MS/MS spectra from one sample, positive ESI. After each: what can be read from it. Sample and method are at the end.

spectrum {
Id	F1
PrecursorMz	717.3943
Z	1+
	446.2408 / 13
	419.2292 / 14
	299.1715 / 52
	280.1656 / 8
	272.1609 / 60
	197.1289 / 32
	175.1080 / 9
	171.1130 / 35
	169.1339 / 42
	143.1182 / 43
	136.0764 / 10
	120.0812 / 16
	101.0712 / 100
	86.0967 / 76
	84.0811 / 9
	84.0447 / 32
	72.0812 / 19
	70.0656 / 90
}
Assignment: C34H53N8O9+; most likely C34H52N8O9 as [M+H]+. No structure assigned. Confidence 0.74. RT = 3.3 min.
Peak assignments: 70.0656 C4H8N+; 72.0812 C4H10N+; 84.0447 C4H6NO+; 84.0811 C5H10N+; 86.0967 C5H12N+; 101.0712 C4H9N2O+; 120.0812 C8H10N+; 136.0764 C8H10NO+; 143.1182 C7H15N2O+; 169.1339 C9H17N2O+; 171.1130 C8H15N2O2+; 175.1080 C7H15N2O3+; 197.1289 C10H17N2O2+; 272.1609 C12H22N3O4+; 280.1656 C14H22N3O3+

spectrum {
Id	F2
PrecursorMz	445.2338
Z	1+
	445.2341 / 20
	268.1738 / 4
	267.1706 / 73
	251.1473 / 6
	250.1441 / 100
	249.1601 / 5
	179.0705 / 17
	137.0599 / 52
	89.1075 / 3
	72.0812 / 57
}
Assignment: Tentatively JBIR-94, COc1cc(CCC(=O)NCCCCNC(=O)CCc2ccc(O)c(OC)c2)ccc1O (C24H32N2O6, [M+H]+). Confidence 0.70. RT = 3.3 min.
Candidates for C24H32N2O6 [M+H]+, with the chance of each: JBIR-94, COc1cc(CCC(=O)NCCCCNC(=O)CCc2ccc(O)c(OC)c2)ccc1O (0.70); other (0.30)
Peak assignments: 72.0812 C4H10N+; 137.0599 C8H9O2+; 179.0705 C10H11O3+; 249.1601 C14H21N2O2+; 250.1441 C14H20NO3+; 267.1706 C14H23N2O3+; 445.2341 precursor

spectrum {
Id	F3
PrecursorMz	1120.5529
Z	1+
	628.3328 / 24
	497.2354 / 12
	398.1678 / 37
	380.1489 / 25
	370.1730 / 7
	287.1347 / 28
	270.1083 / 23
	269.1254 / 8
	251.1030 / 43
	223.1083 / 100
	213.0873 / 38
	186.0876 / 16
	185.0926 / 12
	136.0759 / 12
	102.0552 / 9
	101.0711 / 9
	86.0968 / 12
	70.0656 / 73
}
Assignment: Low-mass fragments fit 136.0759 C8H10NO+, 102.0552 C4H8NO2+, 101.0711 C4H9N2O+, 86.0968 C5H12N+, 70.0656 C4H8N+. RT = 3.4 min

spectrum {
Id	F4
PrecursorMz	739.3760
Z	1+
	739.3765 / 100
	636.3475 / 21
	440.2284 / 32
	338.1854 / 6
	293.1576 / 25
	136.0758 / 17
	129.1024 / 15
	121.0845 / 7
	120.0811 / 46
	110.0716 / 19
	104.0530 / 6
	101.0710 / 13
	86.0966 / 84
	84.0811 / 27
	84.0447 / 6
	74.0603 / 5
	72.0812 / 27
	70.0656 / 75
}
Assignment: Tentative composition C34H52N8NaO9+. Another ion of the same compound would help confirm this. Confidence 0.73. RT = 3.3 min.
Peak assignments: 70.0656 C4H8N+; 72.0812 C4H10N+; 74.0603 C3H8NO+; 84.0447 C4H6NO+; 84.0811 C5H10N+; 86.0966 C5H12N+; 101.0710 C4H9N2O+; 110.0716 C5H8N3+; 120.0811 C8H10N+; 136.0758 C8H10NO+; 293.1576 C9H21N6O5+; 636.3475 C31H47N7NaO6+; 739.3765 precursor

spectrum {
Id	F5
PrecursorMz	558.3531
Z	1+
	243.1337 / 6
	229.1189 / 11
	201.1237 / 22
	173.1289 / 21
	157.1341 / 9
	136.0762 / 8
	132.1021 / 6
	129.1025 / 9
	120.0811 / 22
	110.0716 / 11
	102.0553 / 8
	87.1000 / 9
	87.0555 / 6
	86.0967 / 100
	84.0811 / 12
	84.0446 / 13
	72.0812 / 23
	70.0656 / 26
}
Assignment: Tentative composition C27H54NNaO7P+. This spectrum alone may not be enough to confirm it. Confidence 0.58. RT = 3.3 min.
Peak assignments: 70.0656 C4H8N+; 72.0812 C4H10N+; 84.0446 C4H6NO+; 84.0811 C5H10N+; 86.0967 C5H12N+; 102.0553 C4H8NO2+; 120.0811 C8H10N+; 132.1021 C6H14NO2+; 136.0762 C8H10NO+

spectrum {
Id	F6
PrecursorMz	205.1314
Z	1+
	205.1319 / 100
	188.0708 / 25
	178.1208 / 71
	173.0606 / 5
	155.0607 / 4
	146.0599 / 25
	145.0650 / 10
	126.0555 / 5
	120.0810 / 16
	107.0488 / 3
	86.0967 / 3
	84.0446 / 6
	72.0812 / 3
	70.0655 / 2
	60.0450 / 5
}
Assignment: Tentative composition C10H18N2NaO+. Confidence 0.73. RT = 3.3 min.
Peak assignments: 60.0450 C2H6NO+; 72.0812 C4H10N+; 84.0446 C4H6NO+; 107.0488 C7H7O+ loss of C3H11N2Na; 120.0810 C8H10N+ loss of C2H8NNaO; 178.1208 C9H17NNaO+ loss of HCN; 205.1319 precursor

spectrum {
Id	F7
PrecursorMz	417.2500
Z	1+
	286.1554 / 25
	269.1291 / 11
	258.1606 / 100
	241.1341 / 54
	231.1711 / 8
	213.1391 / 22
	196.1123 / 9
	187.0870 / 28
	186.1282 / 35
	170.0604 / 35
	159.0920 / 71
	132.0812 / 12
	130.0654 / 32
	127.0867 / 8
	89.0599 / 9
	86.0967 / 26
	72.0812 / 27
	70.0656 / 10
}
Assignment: [M+H]+ of C22H32N4O4; a weak lead is CCC(C)C(NC(=O)C(NC(=O)C(N)Cc1c[nH]c2ccccc12)C(C)C)C(=O)O or something close to it. Confidence 0.52. RT = 3.3 min.
Candidates for C22H32N4O4 [M+H]+, with the chance of each: CCC(C)C(NC(=O)C(NC(=O)C(N)Cc1c[nH]c2ccccc12)C(C)C)C(=O)O (0.37); CC(C)CC(NC(=O)C(NC(=O)C(N)Cc1c[nH]c2ccccc12)C(C)C)C(=O)O (0.17); other (0.46)
Peak assignments: 70.0656 C4H8N+; 72.0812 C4H10N+; 86.0967 C5H12N+; 127.0867 C6H11N2O+; 130.0654 C9H8N+; 132.0812 C9H10N+; 159.0920 C10H11N2+; 170.0604 C11H8NO+; 186.1282 C13H16N+; 187.0870 C11H11N2O+; 196.1123 C14H14N+; 213.1391 C14H17N2+; 231.1711 C11H23N2O3+; 241.1341 C15H17N2O+; 258.1606 C15H20N3O+; 269.1291 C16H17N2O2+; 286.1554 C16H20N3O2+

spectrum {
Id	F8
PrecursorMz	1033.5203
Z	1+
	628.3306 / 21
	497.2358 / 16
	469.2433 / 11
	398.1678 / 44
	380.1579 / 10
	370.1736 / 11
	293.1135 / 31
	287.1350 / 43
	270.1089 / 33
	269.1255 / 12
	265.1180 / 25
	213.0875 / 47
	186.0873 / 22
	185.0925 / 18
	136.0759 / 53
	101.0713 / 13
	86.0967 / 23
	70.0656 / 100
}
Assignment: C47H73N10O16+; most likely C47H72N10O16 as [M+H]+. No structure assigned. Confidence 0.87. RT = 3.4 min.
Peak assignments: 70.0656 C4H8N+; 86.0967 C5H12N+; 101.0713 C4H9N2O+; 136.0759 C8H10NO+; 185.0925 C8H13N2O3+; 186.0873 C7H12N3O3+; 213.0875 C9H13N2O4+; 265.1180 C13H17N2O4+; 270.1089 C11H16N3O5+; 293.1135 C14H17N2O5+

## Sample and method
Sample origin: Mus musculus
Instrument: Q Exactive
Preparation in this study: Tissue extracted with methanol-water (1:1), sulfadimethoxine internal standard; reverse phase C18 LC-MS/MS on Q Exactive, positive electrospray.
Material: caecum
Method: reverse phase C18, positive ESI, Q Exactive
Extract: methanol-water (1:1)
Dataset: ABX 3D Mouse Plates 1-16
Repository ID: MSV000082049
